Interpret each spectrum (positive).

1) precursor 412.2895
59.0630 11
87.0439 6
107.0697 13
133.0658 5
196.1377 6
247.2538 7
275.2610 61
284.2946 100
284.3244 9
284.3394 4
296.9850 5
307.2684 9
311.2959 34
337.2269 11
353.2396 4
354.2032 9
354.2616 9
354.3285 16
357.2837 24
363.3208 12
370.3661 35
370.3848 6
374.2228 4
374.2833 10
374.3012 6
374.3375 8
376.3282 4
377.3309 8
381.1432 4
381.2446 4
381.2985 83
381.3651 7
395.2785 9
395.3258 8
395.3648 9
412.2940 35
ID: Low-mass fragments fit 107.0697 C4H11O3+, 87.0439 C4H7O2+. Retention time: 3.0 min.

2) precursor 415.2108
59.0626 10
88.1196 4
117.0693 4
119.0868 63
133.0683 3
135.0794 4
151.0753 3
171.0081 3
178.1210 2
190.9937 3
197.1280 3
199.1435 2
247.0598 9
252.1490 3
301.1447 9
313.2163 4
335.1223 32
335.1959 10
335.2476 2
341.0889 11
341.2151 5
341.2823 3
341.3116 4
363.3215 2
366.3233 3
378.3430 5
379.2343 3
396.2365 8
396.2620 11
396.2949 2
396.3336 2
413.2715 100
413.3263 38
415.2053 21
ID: Ion formula probably C22H32NaO6+. Some main peaks are unassigned, so the spectrum may be mixed. Retention time: 2.9 min.

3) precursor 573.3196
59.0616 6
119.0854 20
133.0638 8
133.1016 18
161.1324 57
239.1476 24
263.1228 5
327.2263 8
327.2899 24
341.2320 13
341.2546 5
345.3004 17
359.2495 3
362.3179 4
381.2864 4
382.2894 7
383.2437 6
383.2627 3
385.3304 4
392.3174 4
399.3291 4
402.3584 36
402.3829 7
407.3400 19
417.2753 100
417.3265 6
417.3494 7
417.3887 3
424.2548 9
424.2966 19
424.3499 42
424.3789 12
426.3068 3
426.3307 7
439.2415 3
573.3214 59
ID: Low-mass fragments fit 161.1324 C12H17+, 133.1016 C10H13+, 119.0854 C9H11+, 59.0616 C2H7N2+. Retention time: 3.1 min.

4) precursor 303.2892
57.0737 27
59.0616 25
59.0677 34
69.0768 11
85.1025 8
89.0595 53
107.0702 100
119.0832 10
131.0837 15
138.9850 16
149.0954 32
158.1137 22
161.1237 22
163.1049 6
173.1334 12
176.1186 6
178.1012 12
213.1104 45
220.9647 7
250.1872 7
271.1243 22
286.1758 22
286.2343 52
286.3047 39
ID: The ion is C18H39O3+. Another ion of the same compound would help confirm this. Retention time: 2.7 min.

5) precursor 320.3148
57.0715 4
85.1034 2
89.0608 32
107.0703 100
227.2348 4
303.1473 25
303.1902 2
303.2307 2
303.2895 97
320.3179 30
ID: Tentatively 2-(2-tetradecoxyethoxy)ethanol, CCCCCCCCCCCCCCOCCOCCO or a related isomer (C18H38O3, [M+NH4]+). Retention time: 2.8 min.
Peak formulas, by exact mass: 320.3179 = C18H42NO3+ (precursor); 303.2895 = C18H39O3+ loss of NH3; 107.0703 = C4H11O3+
Ranked candidates for C18H38O3 [M+NH4]+: 2-(2-tetradecoxyethoxy)ethanol, CCCCCCCCCCCCCCOCCOCCO: 0.61; not listed: 0.39

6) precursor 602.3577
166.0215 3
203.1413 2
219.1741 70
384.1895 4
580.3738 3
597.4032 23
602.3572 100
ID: [M+Na]+ of C34H49N3O5, probably Cn1c(=O)n(Cc2cc(C(C)(C)C)c(O)c(C(C)(C)C)c2)c(=O)n(Cc2cc(C(C)(C)C)c(O)c(C(C)(C)C)c2)c1=O. Retention time: 3.2 min.
Peak formulas, by exact mass: 602.3572 = C34H49N3NaO5+ (precursor); 219.1741 = C15H23O+ (piece *Cc1cc(C(C)(C)C)c(O)c(C(C)(C)C)c1); 166.0215 = C4H5N3NaO3+
Ranked candidates for C34H49N3O5 [M+Na]+: Cn1c(=O)n(Cc2cc(C(C)(C)C)c(O)c(C(C)(C)C)c2)c(=O)n(Cc2cc(C(C)(C)C)c(O)c(C(C)(C)C)c2)c1=O: 0.77; not listed: 0.23

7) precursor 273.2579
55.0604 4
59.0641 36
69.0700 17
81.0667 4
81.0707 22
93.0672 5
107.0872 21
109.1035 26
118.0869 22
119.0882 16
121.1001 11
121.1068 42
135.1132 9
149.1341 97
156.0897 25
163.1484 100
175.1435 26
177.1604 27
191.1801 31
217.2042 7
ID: The ion is C20H33+. Retention time: 3.0 min.

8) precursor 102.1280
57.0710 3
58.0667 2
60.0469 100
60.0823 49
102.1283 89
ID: Ion formula probably C6H16N+. Some main peaks are unassigned, so the spectrum may be mixed. Retention time: 2.8 min.

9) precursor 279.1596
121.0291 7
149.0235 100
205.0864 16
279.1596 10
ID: Tentatively Dibutyl phthalate, CCCCOC(=O)c1ccccc1C(=O)OCCCC or a related isomer (C16H22O4, [M+H]+). Retention time: 2.8 min.
Peak formulas, by exact mass: 279.1596 = C16H23O4+ (precursor); 205.0864 = C12H13O3+ loss of C4H10O; 149.0235 = C8H5O3+; 121.0291 = C7H5O2+
Ranked candidates for C16H22O4 [M+H]+: Dibutyl phthalate, CCCCOC(=O)c1ccccc1C(=O)OCCCC: 0.36; Butyl isobutyl phthalate, CCCCOC(=O)c1ccccc1C(=O)OCC(C)C: 0.08; Octyl hydrogen phthalate, CCCCCCCCOC(=O)c1ccccc1C(=O)O: 0.07; Diisobutyl phthalate, CC(C)COC(=O)c1ccccc1C(=O)OCC(C)C: 0.06; not listed: 0.43

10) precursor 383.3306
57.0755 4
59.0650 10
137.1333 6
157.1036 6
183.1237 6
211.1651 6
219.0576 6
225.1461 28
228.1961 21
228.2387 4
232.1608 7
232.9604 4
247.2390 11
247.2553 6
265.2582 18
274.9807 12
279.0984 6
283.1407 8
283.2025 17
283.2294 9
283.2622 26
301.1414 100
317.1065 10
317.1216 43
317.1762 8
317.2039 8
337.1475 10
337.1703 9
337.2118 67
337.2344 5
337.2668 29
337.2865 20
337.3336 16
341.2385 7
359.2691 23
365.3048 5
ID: Losses from the precursor: C2H6O to 337.2865. Low-mass fragments fit 137.1333 C10H17+. Retention time: 3.0 min.

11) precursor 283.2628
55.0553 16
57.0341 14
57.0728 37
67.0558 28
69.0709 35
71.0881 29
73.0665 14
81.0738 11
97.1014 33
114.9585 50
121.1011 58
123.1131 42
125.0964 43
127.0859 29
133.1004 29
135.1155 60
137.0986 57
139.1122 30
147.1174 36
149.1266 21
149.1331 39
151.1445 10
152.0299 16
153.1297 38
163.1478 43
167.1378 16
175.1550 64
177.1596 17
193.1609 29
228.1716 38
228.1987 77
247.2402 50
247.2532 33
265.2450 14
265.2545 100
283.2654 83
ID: The ion is C18H35O2+. Retention time: 3.0 min.

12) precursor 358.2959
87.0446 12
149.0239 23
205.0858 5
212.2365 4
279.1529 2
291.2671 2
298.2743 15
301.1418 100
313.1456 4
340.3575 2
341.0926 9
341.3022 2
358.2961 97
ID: The ion is C20H40NO4+. A better scan would help confirm this. Retention time: 2.8 min.

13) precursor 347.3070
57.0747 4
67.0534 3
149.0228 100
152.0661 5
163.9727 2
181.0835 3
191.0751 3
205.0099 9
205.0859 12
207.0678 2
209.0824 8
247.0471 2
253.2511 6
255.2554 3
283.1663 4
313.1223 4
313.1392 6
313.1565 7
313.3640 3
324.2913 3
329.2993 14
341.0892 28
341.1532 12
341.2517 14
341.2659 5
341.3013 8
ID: Ion formula probably C20H41O4+. What was isolated is the M+2 isotope of that ion. Retention time: 3.2 min.

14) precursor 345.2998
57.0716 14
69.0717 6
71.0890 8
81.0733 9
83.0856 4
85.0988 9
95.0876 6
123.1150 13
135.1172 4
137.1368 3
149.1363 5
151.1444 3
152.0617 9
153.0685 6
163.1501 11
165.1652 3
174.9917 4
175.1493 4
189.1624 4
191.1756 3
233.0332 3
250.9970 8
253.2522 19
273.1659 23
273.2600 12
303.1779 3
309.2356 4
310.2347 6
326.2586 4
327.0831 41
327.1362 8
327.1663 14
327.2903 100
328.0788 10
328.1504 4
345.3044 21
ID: Probably MG 17:0, C20H40O4, as [M+H]+. Retention time: 3.0 min.
Peak formulas, by exact mass: 345.3044 = C20H41O4+ (precursor); 327.2903 = C20H39O3+ loss of H2O; 273.2600 = C20H33+ loss of H8O4; 253.2522 = C17H33O+ loss of C3H8O3; 175.1493 = C13H19+; 135.1172 = C10H15+

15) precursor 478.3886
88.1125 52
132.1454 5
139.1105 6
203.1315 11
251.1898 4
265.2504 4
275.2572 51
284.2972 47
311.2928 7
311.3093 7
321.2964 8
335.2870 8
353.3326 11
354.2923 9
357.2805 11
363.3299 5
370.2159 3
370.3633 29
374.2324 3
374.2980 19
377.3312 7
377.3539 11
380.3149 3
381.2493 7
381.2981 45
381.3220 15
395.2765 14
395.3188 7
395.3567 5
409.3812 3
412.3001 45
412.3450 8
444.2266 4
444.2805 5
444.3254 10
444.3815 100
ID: Ion formula probably C29H52NO4+. A better scan would help confirm this. Retention time: 3.0 min.
Peak formulas, by exact mass: 412.3450 = C24H46NO4+ loss of C5H6; 381.2981 = C23H41O4+ loss of C6H11N; 374.2980 = C28H38+•; 311.2928 = C20H39O2+; 284.2972 = C18H38NO+; 275.2572 = C16H35O3+; 203.1315 = C13H17NO+•; 88.1125 = C5H14N+

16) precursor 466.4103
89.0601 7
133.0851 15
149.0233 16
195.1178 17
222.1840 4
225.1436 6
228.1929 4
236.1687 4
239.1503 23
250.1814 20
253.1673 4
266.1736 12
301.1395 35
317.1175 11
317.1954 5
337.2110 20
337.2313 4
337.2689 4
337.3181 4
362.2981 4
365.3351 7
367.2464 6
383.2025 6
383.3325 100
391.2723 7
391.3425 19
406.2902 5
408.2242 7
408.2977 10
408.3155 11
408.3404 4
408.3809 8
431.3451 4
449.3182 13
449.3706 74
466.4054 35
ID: Ion formula probably C25H56NO6+. The call may need more than this one scan. Retention time: 3.0 min.

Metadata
Organism or sample type: Mus musculus
Material: retinal tissue
Genotype: wild type
Time: 1 year old
Study: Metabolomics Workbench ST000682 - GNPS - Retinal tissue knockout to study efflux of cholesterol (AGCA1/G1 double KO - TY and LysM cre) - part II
